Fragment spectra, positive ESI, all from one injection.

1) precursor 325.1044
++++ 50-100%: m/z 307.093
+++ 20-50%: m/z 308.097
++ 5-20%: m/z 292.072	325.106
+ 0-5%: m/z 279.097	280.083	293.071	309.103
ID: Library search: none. Candidate ion formulas, none certain: C14H17N2O7+ 0.77. The first would be C14H16N2O7 as [M+H]+. Precursor loses H2O to 307.093. Retention time: 8.2 min.

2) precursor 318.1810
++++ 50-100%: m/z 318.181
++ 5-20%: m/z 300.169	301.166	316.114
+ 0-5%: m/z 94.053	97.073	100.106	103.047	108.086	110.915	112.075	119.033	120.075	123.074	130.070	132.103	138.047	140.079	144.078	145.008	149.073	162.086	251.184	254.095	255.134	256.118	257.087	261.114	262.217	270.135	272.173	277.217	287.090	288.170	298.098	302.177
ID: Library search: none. No formula scored well. Precursor loses H2O to 300.169, CH2O to 288.170, CH2O2 to 272.173. By mass alone: 132.103 C6H14NO2+. Retention time: 8.2 min.

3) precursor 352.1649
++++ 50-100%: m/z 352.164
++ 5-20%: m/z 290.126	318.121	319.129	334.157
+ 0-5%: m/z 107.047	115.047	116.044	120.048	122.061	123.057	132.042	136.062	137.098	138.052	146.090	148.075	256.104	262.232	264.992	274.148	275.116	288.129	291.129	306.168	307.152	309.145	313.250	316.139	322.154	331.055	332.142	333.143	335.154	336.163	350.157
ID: Best ion formula, uncertain: C20H22N3O3+. Estimated probability 0.58. Retention time: 8.3 min.
Possible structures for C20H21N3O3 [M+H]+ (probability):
  Aniflorine, COc1cccc2c(=O)n3c(nc12)C(O)(c1ccccc1N(C)C)CC3 0.14
  not listed 0.86
Assigned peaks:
  116.044 C3H6N3O2+
  122.061 C7H8NO+
  148.075 C9H10NO+
  256.104 C14H14N3O2+ loss of C6H8O
  275.116 C18H15N2O+ loss of C2H7NO2
  290.126 C18H16N3O+ loss of C2H6O2
  316.139 C20H18N3O+ loss of 2 H2O
  318.121 C19H16N3O2+ loss of CH6O
  322.154 C19H20N3O2+ loss of CH2O
  334.157 C20H20N3O2+ loss of H2O
  352.164 precursor

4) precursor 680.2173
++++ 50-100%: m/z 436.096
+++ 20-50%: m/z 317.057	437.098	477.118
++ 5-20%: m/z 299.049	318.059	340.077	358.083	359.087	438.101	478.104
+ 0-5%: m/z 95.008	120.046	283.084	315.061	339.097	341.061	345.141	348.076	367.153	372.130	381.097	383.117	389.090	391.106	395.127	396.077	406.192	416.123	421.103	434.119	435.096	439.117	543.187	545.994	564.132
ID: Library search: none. Candidate ion formulas, none certain: C31H38NO16+ 0.34. Retention time: 8.4 min.

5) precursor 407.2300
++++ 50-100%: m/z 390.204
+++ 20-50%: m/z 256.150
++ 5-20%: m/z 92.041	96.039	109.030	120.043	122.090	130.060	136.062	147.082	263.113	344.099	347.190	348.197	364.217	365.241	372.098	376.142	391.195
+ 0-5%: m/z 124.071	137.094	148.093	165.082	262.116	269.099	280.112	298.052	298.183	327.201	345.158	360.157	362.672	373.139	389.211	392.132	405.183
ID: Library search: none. Candidate ion formulas, none certain: C17H35N4O5S+ 0.14. Precursor loses NH3 to 390.204. Retention time: 8.5 min.

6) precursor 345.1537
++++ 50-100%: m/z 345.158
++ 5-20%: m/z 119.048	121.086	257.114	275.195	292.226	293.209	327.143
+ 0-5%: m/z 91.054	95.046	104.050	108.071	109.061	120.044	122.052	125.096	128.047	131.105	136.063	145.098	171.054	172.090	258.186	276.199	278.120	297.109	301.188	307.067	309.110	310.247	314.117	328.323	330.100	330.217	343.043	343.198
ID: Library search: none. No formula scored well. Precursor loses H2O to 327.143. Retention time: 8.6 min.

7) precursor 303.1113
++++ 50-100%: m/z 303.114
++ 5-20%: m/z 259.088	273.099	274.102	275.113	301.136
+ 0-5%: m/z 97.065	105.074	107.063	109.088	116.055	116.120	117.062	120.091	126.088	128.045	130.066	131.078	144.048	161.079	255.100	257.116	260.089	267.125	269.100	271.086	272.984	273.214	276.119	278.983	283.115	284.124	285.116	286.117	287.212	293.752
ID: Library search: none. No formula scored well. Precursor loses CO to 275.113, CH2O to 273.099. Retention time: 8.6 min.

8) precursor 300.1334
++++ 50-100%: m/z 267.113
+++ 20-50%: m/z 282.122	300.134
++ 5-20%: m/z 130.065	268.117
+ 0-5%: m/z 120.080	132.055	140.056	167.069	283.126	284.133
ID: C16H18N3O3+; most likely C16H17N3O3 as [M+H]+. No structure assigned. Retention time: 8.6 min.

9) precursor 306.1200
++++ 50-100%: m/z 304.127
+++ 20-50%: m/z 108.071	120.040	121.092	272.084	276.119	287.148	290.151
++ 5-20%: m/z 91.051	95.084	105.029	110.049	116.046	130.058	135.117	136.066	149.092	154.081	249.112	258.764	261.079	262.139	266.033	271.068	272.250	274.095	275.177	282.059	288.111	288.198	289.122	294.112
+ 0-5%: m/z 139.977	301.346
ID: Composition C16H17N3NaO2+; not identified further. Another ion of the same compound would help confirm this. Some main peaks are unassigned, so the spectrum may be mixed. Retention time: 8.7 min.

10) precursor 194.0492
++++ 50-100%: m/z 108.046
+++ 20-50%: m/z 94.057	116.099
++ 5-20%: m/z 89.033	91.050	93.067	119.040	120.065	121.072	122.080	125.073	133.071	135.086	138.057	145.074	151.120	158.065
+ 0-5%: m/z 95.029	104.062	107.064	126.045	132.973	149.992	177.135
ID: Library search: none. Candidate ion formulas, none certain: C6H12NO4S+ 0.14. Retention time: 8.7 min.

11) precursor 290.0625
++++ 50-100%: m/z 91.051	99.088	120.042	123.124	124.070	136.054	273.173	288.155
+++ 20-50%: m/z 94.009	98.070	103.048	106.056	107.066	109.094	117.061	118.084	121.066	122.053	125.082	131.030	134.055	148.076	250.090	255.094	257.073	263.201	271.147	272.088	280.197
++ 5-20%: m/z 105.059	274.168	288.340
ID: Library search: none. No formula scored well. By mass alone: 118.084 C5H12NO2+, 103.048 C3H7N2O2+. Retention time: 8.7 min.

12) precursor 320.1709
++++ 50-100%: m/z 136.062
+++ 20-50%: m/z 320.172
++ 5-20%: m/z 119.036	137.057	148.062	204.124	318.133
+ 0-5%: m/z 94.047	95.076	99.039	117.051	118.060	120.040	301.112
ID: Best ion formula, uncertain: C15H22N5O3+. Estimated probability 0.57. Retention time: 8.8 min.
Possible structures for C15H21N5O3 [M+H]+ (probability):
  CC(C)=CCNc1ncnc2c1ncn2C1CC(O)C(CO)O1 0.18
  5  -Deoxy-deoxyzeatin riboside, CC(C)=CCNc1ncnc2c1ncn2C1OC(C)C(O)C1O 0.04
  CC(C)=CCNc1ncnc2c1ncn2C1OC(CO)CC1O 0.03
  not listed 0.75
Assigned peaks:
  118.060 C3H8N3O2+
  136.062 C5H6N5+
  148.062 C6H6N5+
  204.124 C10H14N5+
  320.172 precursor

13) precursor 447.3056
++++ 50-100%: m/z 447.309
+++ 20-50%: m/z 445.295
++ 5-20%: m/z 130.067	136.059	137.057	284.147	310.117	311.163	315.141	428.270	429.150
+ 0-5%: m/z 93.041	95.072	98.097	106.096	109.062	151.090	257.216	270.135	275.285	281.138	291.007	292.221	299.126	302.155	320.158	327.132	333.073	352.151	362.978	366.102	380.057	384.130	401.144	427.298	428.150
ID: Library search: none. No formula scored well. By mass alone: 106.096 C3H12N3O+, 98.097 C6H12N+. Retention time: 8.9 min.

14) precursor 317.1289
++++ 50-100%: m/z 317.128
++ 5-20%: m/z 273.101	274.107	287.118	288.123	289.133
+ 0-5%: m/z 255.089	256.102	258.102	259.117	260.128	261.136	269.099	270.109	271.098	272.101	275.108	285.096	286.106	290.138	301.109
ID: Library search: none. Candidate ion formulas, none certain: C20H17N2O2+ 0.38; C17H18FN2O3+ 0.29. Precursor loses CO to 289.133, CH2O to 287.118. Retention time: 8.9 min.

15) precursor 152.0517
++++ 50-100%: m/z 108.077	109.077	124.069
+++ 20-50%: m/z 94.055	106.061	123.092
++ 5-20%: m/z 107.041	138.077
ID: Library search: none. No formula scored well. Retention time: 8.9 min.

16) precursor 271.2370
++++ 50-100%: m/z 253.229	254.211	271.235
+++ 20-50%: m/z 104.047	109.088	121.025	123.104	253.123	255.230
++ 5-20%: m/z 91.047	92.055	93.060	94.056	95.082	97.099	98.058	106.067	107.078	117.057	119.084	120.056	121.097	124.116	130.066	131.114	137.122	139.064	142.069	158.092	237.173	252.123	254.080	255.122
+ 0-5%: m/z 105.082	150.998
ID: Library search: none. No formula scored well. Precursor loses NH3 to 254.211. By mass alone: 97.099 C7H13+. Retention time: 9.0 min.

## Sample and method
Species: Bacteria (unidentified marine isolate)
Acquired on: micrOTOF-Q II
Study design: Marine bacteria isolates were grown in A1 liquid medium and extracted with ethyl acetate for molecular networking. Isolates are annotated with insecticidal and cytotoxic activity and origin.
Sample: medium: A1 liquid medium; material: bacterial culture extract; method: C18 reverse phase, ESI positive, micrOTOF-Q II; insecticidal activity class: C; extract: ethyl acetate
Dataset: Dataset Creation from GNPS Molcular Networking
